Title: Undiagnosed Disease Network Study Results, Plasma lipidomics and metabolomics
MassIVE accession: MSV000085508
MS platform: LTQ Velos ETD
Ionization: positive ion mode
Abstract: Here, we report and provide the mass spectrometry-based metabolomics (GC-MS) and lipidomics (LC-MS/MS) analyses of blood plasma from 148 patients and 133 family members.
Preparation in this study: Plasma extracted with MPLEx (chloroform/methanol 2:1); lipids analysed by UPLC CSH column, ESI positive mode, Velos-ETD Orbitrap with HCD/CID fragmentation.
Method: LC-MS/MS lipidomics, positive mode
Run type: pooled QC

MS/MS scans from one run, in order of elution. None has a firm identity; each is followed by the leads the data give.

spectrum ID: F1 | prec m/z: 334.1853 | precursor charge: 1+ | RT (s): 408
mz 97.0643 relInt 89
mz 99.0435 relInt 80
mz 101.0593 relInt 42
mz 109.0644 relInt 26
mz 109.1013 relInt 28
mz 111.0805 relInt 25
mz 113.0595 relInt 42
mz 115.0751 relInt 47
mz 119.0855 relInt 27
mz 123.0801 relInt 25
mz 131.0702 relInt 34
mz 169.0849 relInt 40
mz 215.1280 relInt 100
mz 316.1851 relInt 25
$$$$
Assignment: Ion formula probably C15H28NO7+. This spectrum alone may not be enough to confirm it.

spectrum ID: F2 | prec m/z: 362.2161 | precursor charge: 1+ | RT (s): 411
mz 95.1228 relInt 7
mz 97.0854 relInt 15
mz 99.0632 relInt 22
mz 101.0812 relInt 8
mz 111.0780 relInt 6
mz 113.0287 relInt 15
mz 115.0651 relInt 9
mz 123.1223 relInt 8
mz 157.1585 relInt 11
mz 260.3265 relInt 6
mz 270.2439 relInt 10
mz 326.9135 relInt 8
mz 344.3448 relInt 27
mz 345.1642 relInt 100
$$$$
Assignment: Composition C17H32NO7+; not identified further. This scan alone may not settle the call.

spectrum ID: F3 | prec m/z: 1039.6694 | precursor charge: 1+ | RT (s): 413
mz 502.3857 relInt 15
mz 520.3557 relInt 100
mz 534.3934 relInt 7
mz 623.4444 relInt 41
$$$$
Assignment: Ion formula probably C52H101N2O14P2+. This scan alone may not settle the call. Much of the strong signal is not assigned to this ion.

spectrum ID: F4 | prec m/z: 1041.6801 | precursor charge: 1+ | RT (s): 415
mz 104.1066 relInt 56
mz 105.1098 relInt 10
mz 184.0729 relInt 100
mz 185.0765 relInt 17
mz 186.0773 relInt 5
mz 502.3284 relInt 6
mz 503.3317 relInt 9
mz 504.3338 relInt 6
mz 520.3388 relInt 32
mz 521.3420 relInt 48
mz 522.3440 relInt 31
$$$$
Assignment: Ion formula probably C52H101N2O14P2+. What was isolated is the M+2 isotope of that ion.

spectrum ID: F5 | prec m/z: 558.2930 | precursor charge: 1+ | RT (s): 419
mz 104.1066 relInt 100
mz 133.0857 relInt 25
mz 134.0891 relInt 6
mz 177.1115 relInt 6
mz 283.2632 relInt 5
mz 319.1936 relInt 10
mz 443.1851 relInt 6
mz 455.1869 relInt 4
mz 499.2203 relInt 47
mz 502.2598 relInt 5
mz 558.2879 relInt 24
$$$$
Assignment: Losses from the precursor: C3H9N to 499.2203. Ion formula probably C26H50KNO7P+. Another ion of the same compound would help confirm this.

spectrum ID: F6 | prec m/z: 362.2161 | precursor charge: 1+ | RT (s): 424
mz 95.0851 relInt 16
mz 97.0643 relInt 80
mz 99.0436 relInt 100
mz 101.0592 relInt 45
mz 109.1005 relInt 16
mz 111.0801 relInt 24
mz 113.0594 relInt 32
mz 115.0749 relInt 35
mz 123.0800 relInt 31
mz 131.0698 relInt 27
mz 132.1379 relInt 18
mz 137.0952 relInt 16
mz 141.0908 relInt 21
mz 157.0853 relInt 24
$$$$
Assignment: Fragments: 101.0592 C5H9O2+, 99.0436 C5H7O2+, 97.0643 C6H9O+. C17H32NO7+; most likely C17H28O7 as [M+NH4]+. No structure assigned.

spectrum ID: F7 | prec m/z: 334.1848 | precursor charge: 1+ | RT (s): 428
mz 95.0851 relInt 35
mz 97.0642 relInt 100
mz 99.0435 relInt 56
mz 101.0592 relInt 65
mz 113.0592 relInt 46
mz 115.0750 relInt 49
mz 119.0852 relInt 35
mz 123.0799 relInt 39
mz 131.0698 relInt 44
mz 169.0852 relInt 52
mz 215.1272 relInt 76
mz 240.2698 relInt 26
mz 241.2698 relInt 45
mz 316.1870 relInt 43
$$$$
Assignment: C15H28NO7+; most likely C15H24O7 as [M+NH4]+. No structure assigned. This scan alone may not settle the call.

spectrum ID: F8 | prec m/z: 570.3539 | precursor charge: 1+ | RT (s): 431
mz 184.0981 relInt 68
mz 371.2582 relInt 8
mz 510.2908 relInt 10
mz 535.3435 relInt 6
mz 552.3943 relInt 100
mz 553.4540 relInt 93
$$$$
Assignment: Composition C30H53NO7P+; not identified further. This scan alone may not settle the call. Much of the strong signal is not assigned to this ion.

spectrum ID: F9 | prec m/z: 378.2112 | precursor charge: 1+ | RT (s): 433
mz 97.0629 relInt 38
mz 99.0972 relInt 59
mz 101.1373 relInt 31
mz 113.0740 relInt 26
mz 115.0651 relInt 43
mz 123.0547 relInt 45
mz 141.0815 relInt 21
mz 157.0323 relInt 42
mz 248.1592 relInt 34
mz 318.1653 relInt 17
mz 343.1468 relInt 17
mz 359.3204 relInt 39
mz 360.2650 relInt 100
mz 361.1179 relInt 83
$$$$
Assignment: Low-mass fragments fit 123.0547 C6H7N2O+. No confident formula. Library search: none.

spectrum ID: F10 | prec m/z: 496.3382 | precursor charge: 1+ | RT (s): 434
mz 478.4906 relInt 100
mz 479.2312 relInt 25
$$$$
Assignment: Ion formula probably C24H51NO7P+. This scan alone may not settle the call. Much of the strong signal is not assigned to this ion.

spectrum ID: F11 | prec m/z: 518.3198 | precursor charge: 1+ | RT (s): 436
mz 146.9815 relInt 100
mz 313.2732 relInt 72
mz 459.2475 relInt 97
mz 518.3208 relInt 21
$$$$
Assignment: Losses from the precursor: C3H9N to 459.2475. A weak lead: LPC 16:0, C24H50NO7P, [M+Na]+.

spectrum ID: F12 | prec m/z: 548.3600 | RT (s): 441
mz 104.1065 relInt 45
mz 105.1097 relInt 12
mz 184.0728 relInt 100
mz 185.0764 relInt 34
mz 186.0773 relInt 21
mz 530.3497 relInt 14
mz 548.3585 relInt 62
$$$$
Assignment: Losses from the precursor: H2O to 530.3497. A weak lead: LPC 20:3, C28H52NO7P, [M+H]+. What was isolated is the M+2 isotope of that ion.

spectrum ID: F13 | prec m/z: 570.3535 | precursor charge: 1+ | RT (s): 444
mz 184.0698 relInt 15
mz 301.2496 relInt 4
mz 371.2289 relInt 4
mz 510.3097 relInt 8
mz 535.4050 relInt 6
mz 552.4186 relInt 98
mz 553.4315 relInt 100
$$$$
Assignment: Composition C30H53NO7P+; not identified further. This scan alone may not settle the call. Much of the strong signal is not assigned to this ion.

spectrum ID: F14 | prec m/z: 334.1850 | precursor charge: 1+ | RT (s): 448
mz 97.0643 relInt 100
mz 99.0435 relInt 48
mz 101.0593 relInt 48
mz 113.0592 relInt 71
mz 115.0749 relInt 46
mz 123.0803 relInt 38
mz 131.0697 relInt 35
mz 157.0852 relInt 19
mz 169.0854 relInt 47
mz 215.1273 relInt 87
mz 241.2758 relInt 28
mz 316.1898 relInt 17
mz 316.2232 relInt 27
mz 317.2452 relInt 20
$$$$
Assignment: C15H28NO7+; most likely C15H24O7 as [M+NH4]+. No structure assigned. This scan alone may not settle the call.

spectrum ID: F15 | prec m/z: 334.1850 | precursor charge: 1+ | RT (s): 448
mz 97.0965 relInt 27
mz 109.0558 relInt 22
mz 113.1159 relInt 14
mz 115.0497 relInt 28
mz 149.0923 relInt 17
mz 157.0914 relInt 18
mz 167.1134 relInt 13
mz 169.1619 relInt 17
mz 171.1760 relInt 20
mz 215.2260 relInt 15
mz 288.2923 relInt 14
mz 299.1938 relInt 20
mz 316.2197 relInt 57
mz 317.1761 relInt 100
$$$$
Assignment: Composition C15H28NO7+; not identified further. This scan alone may not settle the call.

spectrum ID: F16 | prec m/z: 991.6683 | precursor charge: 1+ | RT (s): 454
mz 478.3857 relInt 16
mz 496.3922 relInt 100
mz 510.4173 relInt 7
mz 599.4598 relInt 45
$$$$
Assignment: Composition C48H101N2O14P2+; not identified further. This scan alone may not settle the call.

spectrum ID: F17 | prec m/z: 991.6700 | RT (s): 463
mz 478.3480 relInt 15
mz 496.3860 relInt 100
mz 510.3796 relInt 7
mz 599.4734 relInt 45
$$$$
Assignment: Composition C48H101N2O14P2+; not identified further. This scan alone may not settle the call.

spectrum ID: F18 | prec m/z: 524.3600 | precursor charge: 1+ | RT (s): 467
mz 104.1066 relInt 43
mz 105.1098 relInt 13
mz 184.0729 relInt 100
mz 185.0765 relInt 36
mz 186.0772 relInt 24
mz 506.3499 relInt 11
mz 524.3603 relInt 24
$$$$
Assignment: Losses from the precursor: H2O to 506.3499. Composition C26H53NO7P+; not identified further. What was isolated is the M+2 isotope of that ion.

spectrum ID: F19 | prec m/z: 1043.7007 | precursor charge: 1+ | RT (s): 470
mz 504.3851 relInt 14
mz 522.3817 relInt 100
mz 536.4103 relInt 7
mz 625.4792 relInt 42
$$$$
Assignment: Composition C52H105N2O14P2+; not identified further. This scan alone may not settle the call. Much of the strong signal is not assigned to this ion.

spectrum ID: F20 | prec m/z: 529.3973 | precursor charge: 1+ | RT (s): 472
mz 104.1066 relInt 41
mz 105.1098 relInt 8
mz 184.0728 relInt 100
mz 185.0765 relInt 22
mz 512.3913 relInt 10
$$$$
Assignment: Low-mass fragments fit 104.1066 C5H14NO+. Candidate ion formulas, none certain: C25H58N2O7P+ (score 0.16, explains 73%). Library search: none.

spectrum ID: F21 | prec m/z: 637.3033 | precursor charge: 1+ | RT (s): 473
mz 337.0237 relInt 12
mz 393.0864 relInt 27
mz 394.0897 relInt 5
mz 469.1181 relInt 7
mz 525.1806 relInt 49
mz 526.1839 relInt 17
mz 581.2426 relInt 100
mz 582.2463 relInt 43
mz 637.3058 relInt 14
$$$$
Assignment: Losses from the precursor: C4H8 to 581.2426. Ion formula probably C33H51O8P2+.
Possible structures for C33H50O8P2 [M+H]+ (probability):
- CC(C)(C)c1ccc(OP2(=O)OCC3(CO2)COP(=O)(Oc2ccc(C(C)(C)C)cc2C(C)(C)C)OC3)c(C(C)(C)C)c1 0.47
- something else 0.53

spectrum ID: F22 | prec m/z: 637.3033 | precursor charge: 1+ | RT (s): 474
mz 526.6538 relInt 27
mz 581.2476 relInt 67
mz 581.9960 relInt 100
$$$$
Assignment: Ion formula probably C33H51O8P2+. Another ion of the same compound would help confirm this. Much of the strong signal is not assigned to this ion.

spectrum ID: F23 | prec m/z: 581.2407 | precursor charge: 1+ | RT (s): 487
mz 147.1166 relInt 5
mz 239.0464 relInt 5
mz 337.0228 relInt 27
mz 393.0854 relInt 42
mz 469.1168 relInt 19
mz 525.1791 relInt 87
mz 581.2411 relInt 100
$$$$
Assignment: Losses from the precursor: C4H8 to 525.1791. Low-mass fragments fit 147.1166 C11H15+. Candidate ion formulas, none certain: C29H43O8P2+ (score 0.27, explains 100%). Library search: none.

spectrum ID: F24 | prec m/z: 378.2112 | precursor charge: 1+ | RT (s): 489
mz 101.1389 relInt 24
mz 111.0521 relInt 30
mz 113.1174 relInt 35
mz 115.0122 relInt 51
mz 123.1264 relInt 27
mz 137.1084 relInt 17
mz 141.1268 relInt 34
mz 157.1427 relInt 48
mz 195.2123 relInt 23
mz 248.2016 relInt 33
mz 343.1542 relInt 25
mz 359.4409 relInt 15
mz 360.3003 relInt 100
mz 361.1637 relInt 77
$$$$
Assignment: Ion formula probably C17H32NO8+. This scan alone may not settle the call.

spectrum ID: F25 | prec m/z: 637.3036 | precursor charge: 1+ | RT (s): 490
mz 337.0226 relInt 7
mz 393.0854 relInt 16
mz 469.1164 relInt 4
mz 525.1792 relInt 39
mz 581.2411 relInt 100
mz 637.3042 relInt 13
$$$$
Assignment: Losses from the precursor: C4H8 to 581.2411. Ion formula probably C33H51O8P2+. Another ion of the same compound would help confirm this.

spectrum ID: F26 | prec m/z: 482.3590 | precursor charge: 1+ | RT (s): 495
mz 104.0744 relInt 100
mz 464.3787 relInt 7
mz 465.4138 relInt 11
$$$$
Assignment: Composition C24H53NO6P+; not identified further. This scan alone may not settle the call.

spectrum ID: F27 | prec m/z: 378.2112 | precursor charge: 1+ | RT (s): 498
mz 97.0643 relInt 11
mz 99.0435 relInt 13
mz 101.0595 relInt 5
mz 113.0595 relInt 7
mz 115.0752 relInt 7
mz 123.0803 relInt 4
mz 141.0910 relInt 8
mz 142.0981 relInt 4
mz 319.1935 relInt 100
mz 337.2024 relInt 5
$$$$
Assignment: Ion formula probably C17H32NO8+. This scan alone may not settle the call. Much of the strong signal is not assigned to this ion.

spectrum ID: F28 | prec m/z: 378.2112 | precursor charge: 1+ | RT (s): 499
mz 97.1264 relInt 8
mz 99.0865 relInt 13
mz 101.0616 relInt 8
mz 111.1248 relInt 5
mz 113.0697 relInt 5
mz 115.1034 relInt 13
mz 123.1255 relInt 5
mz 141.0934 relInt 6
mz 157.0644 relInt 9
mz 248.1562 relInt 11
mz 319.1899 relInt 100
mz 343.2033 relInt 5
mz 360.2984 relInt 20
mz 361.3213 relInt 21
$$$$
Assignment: Ion formula probably C17H32NO8+. This scan alone may not settle the call. Much of the strong signal is not assigned to this ion.

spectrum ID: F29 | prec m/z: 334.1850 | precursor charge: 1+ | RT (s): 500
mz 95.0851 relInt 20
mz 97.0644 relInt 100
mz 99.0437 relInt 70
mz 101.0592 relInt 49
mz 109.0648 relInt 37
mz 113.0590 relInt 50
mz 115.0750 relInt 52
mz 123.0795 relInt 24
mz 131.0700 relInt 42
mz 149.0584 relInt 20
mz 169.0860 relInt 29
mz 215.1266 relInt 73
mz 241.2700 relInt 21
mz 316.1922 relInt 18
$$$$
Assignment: Ion formula probably C15H28NO7+. This spectrum alone may not be enough to confirm it.
